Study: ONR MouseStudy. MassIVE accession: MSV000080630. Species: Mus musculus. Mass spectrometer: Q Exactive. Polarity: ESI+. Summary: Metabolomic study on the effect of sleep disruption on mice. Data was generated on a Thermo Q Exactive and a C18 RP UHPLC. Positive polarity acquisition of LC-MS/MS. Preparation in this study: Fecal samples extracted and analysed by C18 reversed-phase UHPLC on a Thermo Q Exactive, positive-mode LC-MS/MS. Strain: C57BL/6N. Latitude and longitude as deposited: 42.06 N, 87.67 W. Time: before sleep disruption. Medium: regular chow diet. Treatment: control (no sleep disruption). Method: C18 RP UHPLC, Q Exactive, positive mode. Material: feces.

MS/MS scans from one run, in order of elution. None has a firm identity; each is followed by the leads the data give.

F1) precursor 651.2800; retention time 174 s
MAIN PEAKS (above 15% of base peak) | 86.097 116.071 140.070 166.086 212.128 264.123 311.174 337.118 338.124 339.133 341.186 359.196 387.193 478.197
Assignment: Low-mass fragments fit 116.071 C5H10NO2+, 86.097 C5H12N+. Possible markers: 86.097 (leucine or isoleucine immonium). No formula scored well. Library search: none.

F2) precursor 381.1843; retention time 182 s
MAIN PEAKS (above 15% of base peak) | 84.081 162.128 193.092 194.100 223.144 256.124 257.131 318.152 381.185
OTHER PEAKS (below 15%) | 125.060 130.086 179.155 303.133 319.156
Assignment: Low-mass fragments fit 162.128 C11H16N+, 84.081 C5H10N+. Possible markers: 84.081 (lysine or pipecolate immonium). Formula candidates: C19H29N2O4S+ 0.19. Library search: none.

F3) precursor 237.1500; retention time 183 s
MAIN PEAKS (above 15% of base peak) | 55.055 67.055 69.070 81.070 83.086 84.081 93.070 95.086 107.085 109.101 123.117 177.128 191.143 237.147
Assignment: Low-mass fragments fit 123.117 C9H15+, 109.101 C8H13+, 107.085 C8H11+, 95.086 C7H11+, 93.070 C7H9+, 83.086 C6H11+, 81.070 C6H9+, 69.070 C5H9+, 67.055 C5H7+, 55.055 C4H7+. No formula scored well. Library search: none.
